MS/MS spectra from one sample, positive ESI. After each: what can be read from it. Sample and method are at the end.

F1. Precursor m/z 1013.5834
498.285 <999>
462.265 <905> [C29H36NO4+]
480.276 <871>
499.290 <453>
481.274 <256>
463.274 <240>
337.253 <212>
355.258 <106> [C19H35N2O4+]
500.284 <99>
482.284 <91> [C36H36N+]
What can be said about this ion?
Ion formula probably C52H89N2O13S2+. Another ion of the same compound would help confirm this. Retention time: 4.1 min.

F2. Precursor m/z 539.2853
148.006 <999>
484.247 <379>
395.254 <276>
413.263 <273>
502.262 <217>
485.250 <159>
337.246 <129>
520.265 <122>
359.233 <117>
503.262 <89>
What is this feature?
[M+Na]+ of C26H45NO7S; probably Taurocholic acid, CC(CCC(=O)NCCS(=O)(=O)O)C1CCC2C3C(O)CC4CC(O)CCC4(C)C3CC(O)C12C or a near isomer. Class: Steroids and steroid derivatives. The selected precursor is its M+1 isotope peak. Retention time: 4.1 min.

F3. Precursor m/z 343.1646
255.112 <999> [C15H15N2O2+ loss of C4H8O2]
227.121 <405>
256.117 <304>
240.091 <186>
228.120 <171>
227.084 <134>
210.083 <107>
241.094 <98>
213.099 <96>
228.087 <90>
Annotation?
Ion formula probably C19H23N2O4+. Another ion of the same compound would help confirm this. Retention time: 4.3 min.

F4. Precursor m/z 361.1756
241.095 <999>
283.108 <629> [C16H15N2O3+ loss of C3H10O2]
256.099 <510> [C15H14NO3+]
226.073 <442> [C10H12NO5+]
255.114 <414> [C15H15N2O2+]
229.098 <294> [C13H13N2O2+]
240.091 <212>
227.113 <201>
242.096 <169>
300.135 <159>
Best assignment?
Ion formula probably C19H25N2O5+. Retention time: 4.3 min.
Chance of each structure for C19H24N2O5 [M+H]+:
  COc1cccc(C2c3c([nH][nH]c3=O)CC(C)(O)C2C(=O)OC(C)C)c1: 0.21
  diethyl 2-acetamido-2-[1-(1H-indol-3-yl)ethyl]propanedioate, CCOC(=O)C(NC(C)=O)(C(=O)OCC)C(C)c1c[nH]c2ccccc12: 0.11
  CCOC(=O)C(Cc1cn(C)c2ccccc12)(NC(C)=O)C(=O)OCC: 0.08
  COc1ccc(C2c3c([nH][nH]c3=O)CC(C)(O)C2C(=O)OC(C)C)cc1: 0.05
  not listed: 0.55

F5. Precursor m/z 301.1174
255.111 <999>
241.097 <946> [C14H13N2O2+ loss of C2H4O2]
226.074 <703>
227.118 <613> [C14H15N2O+ loss of C2H2O3]
240.089 <539>
227.079 <404>
212.100 <382>
213.103 <363> [C13H13N2O+ loss of C3H4O3]
198.084 <345>
242.097 <218>
Annotation?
Ion C16H17N2O4+, likely [M+H]+ of C16H16N2O4; structure open. This scan alone may not settle the call. Retention time: 4.2 min.

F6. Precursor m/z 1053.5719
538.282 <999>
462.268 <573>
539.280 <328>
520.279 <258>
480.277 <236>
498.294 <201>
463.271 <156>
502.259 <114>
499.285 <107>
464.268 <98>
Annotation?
Composition C52H90N2NaO14S2+; not identified further. Much of the strong signal is not assigned to this ion. Retention time: 4.3 min.

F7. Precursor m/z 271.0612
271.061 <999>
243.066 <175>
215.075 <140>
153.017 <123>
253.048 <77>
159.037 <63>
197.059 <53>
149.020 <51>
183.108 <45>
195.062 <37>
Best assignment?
Composition C15H11O5+; not identified further. Retention time: 4.2 min.

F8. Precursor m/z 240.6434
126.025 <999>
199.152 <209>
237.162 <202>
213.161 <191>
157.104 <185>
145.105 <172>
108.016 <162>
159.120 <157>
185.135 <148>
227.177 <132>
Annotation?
Not annotated. Retention time: 3.9 min.

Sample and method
Source given for the study: animalia
MS platform: maXis
Preparation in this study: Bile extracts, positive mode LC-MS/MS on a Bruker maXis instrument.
Material: bile
Method: positive mode LC-MS/MS, maXis
Project: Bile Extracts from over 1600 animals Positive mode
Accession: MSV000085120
